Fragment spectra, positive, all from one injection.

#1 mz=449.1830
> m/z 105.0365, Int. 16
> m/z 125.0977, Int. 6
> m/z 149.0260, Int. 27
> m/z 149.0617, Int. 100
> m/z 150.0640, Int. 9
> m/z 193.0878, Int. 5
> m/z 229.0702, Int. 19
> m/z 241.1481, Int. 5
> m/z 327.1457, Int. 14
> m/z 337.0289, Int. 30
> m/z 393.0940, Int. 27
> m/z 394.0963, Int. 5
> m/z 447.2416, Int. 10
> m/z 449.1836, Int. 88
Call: Ion formula probably C21H30NaO9+. This scan alone may not settle the call. Confidence 0.82. Retention time: 311 s.
Annotated peaks: 125.0977: C8H13O+ | 149.0617: C9H9O2+ | 193.0878: C11H13O3+ | 449.1836: C21H30NaO9+ precursor

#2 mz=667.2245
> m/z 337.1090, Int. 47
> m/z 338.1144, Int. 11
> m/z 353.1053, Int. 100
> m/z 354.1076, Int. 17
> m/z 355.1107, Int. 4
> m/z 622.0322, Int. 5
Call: Tentative formulas, best first: C31H39O16+, score 0.59. The first would be C31H38O16 as [M+H]+. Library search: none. Retention time: 311 s.

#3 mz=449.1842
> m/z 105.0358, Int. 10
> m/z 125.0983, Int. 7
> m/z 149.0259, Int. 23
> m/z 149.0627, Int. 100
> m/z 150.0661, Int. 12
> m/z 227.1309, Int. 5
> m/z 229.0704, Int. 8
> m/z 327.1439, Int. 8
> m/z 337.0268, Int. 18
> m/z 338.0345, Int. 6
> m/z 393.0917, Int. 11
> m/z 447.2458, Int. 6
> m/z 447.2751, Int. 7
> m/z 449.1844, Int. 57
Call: Ion formula probably C21H30NaO9+. This scan alone may not settle the call. Much of the strong signal is not assigned to this ion. Retention time: 312 s.

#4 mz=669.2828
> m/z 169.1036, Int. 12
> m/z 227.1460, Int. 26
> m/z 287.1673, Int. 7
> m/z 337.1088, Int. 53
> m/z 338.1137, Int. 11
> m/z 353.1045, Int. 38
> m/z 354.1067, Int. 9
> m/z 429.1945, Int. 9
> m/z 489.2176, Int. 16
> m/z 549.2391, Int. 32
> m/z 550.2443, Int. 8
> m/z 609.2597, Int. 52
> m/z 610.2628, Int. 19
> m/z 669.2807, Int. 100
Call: Ion formula probably C30H46NaO15+. Confidence 0.69. Retention time: 317 s.
Annotated peaks: 227.1460: C16H19O+ | 287.1673: C18H23O3+ | 429.1945: C17H33O12+ | 489.2176: C19H37O14+ (C11H9NaO lost) | 549.2391: C28H37O11+ (C2H9NaO4 lost) | 669.2807: C30H46NaO15+ precursor

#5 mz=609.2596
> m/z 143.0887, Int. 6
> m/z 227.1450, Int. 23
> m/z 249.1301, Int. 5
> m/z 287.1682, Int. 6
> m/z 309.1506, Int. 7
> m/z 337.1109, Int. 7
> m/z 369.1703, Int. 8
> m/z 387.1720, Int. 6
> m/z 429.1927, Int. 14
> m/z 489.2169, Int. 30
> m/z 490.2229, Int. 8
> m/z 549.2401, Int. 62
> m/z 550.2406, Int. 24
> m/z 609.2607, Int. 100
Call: Ion C28H42NaO13+, likely [M+Na]+ of C28H42O13; structure open. This scan alone may not settle the call. Confidence 0.84. Retention time: 317 s.
Annotated peaks: 227.1450: C16H19O+ | 249.1301: C18H17O+ | 309.1506: C20H21O3+ | 369.1703: C20H26NaO5+ | 429.1927: C22H30NaO7+ (C6H12O6 lost) | 489.2169: C26H33O9+ (C2H9NaO4 lost) | 549.2401: C28H37O11+ (H5NaO2 lost)

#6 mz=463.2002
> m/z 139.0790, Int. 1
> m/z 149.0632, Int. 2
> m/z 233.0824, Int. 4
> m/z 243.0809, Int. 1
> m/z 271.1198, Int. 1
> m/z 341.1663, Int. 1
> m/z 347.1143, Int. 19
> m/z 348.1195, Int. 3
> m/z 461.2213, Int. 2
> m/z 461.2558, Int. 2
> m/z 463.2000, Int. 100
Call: Ion C22H32NaO9+, likely [M+Na]+ of C22H32O9; structure open. This scan alone may not settle the call. Confidence 0.82. Retention time: 321 s.
Annotated peaks: 233.0824: C13H13O4+ | 271.1198: C13H19O6+ (C9H13NaO3 lost) | 347.1143: C16H20NaO7+ (C6H12O2 lost) | 463.2000: C22H32NaO9+ precursor

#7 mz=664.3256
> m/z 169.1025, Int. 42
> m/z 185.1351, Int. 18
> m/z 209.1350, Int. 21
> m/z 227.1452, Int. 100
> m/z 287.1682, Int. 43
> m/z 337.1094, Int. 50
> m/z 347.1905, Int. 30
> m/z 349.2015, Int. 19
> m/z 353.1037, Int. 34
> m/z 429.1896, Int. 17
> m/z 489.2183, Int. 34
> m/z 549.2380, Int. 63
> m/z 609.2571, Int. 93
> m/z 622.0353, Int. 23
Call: Ion formula probably C30H50NO15+. Another ion of the same compound would help confirm this. Confidence 0.62. Retention time: 322 s.
Annotated peaks: 169.1025: C13H13+ | 209.1350: C16H17+ | 227.1452: C16H19O+ | 337.1094: C20H17O5+ | 349.2015: C20H29O5+ | 353.1037: C20H17O6+ | 489.2183: C19H37O14+ (C11H13NO lost) | 549.2380: C28H37O11+ (C2H13NO4 lost)

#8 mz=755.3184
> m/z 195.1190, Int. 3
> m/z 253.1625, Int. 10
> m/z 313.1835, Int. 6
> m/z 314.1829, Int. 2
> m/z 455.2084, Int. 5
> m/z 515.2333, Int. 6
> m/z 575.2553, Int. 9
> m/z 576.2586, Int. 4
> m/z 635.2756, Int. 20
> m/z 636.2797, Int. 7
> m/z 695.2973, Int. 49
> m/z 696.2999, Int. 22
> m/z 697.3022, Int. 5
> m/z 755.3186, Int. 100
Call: Ion formula probably C34H52NaO17+. Confidence 0.67. Retention time: 328 s.
Annotated peaks: 195.1190: C15H15+ | 253.1625: C11H25O6+ | 755.3186: C34H52NaO17+ precursor

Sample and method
Sample origin: Homo sapiens
Acquired on: maXis
Study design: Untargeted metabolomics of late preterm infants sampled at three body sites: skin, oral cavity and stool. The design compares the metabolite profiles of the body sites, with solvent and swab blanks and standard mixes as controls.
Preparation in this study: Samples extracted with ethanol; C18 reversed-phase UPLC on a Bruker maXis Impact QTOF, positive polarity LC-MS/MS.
Material: skin swab
Clinical group: healthy late preterm infant
Method: C18 RP-UPLC maXis Impact positive mode
